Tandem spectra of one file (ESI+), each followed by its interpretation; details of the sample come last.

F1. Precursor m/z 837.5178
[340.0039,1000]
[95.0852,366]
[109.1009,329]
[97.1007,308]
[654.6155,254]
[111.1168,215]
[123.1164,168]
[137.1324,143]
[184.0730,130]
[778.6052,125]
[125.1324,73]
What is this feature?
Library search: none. No confident formula. Small ions: 137.1324 C10H17+, 125.1324 C9H17+, 123.1164 C9H15+, 111.1168 C8H15+, 109.1009 C8H13+, 97.1007 C7H13+, 95.0852 C7H11+. RT = 4116 s

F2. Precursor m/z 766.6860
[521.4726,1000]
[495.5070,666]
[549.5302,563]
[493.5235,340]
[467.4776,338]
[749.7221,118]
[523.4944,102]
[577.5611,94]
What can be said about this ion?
Ion formula probably C47H92NO6+. A better scan would help confirm this. RT = 4117 s

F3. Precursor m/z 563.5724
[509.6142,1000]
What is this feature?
Reads as inorganic or metal-containing ion. RT = 4130 s

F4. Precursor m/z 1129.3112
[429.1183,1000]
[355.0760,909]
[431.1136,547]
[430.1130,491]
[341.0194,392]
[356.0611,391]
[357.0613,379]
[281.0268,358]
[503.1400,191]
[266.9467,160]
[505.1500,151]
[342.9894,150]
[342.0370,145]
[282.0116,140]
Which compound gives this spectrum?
Reads as siloxane background ion. A better scan would help confirm this. RT = 4133 s

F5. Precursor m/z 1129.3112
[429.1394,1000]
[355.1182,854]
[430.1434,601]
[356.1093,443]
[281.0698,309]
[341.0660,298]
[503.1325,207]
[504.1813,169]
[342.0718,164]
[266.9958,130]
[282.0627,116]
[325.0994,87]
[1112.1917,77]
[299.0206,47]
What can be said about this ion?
Reads as siloxane background ion. A better scan would help confirm this. RT = 4134 s

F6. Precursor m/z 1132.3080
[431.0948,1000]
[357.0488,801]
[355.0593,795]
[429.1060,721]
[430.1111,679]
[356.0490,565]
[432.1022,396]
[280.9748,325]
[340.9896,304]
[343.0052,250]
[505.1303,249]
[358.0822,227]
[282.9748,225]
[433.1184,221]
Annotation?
Reads as siloxane background ion. A better scan would help confirm this. RT = 4135 s

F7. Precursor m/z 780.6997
[535.4935,1000]
[509.4916,900] = C33H65O3+
[521.5245,538]
[507.4908,525]
[495.4641,500]
[563.5551,363]
[523.5001,331]
[481.4629,260] = C31H61O3+
[549.5283,226]
[763.7415,200]
[537.5217,174] = C35H69O3+
[577.5380,86]
[493.4969,79] = C33H65O2+
[479.5184,55] = C33H67O+
Identity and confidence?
Ion formula probably C48H94NO6+. A better scan would help confirm this. RT = 4149 s

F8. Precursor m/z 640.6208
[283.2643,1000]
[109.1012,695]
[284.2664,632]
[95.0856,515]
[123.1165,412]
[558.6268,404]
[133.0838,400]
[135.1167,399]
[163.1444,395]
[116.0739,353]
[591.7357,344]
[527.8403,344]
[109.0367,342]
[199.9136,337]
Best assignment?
Ion formula probably C40H82NO4+. RT = 4149 s

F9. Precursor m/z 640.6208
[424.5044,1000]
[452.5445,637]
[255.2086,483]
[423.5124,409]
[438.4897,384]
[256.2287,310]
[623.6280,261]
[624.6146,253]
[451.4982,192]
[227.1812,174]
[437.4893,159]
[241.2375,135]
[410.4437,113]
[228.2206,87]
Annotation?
Ion formula probably C40H82NO4+. A better scan would help confirm this. RT = 4151 s

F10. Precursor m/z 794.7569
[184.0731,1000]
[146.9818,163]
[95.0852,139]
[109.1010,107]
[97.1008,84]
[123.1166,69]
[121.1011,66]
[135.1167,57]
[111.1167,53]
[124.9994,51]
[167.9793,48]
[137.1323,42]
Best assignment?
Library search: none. No confident formula. Small ions: 135.1167 C10H15+, 123.1166 C9H15+, 121.1011 C9H13+, 111.1167 C8H15+, 109.1010 C8H13+, 97.1008 C7H13+, 95.0852 C7H11+. RT = 4151 s

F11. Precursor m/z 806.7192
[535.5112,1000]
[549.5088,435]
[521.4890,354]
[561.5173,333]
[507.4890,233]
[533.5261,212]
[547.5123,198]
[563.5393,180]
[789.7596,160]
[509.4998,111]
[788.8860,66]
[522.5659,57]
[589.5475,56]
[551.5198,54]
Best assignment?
Composition C50H96NO6+; not identified further. A better scan would help confirm this. RT = 4160 s

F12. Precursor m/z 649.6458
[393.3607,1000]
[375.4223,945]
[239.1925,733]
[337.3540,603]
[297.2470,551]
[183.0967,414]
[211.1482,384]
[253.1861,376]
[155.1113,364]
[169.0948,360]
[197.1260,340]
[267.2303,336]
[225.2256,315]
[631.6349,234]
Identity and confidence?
Ion formula probably C43H85O3+. This ion alone may not settle the call. Some main peaks are unassigned, so the spectrum may be mixed. RT = 4163 s

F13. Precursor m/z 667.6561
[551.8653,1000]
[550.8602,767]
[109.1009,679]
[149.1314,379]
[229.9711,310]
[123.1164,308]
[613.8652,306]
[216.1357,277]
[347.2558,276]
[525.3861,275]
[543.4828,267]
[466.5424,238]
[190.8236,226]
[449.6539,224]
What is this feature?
Ion formula probably C43H87O4+. A better scan would help confirm this. RT = 4165 s

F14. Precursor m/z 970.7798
[625.5923,1000] = C43H77O2+
[953.7815,414] = C63H103NO5+•
[649.5916,227] = C45H77O2+
[623.5891,172]
[697.5789,129]
[885.8043,74]
[339.3076,72]
[671.5861,58]
[313.2382,52] = C18H33O4+
[627.6051,48] = C43H79O2+
[311.2949,41] = C20H39O2+
What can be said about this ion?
Ion formula probably C63H104NO6+. RT = 4167 s

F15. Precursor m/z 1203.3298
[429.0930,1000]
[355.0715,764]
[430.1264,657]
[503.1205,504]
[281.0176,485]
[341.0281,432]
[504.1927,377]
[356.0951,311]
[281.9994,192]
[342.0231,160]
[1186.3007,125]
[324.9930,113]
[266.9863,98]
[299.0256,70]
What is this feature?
Reads as siloxane background ion. A better scan would help confirm this. RT = 4170 s

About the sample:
Source: Homo sapiens
Acquired on: LTQ Orbitrap Velos
Time: 3 hours
Material: Calu-3 2B4 cells
Treatment: MERS-CoV delta35 mutant infection
Method: lipidomics, positive mode
Data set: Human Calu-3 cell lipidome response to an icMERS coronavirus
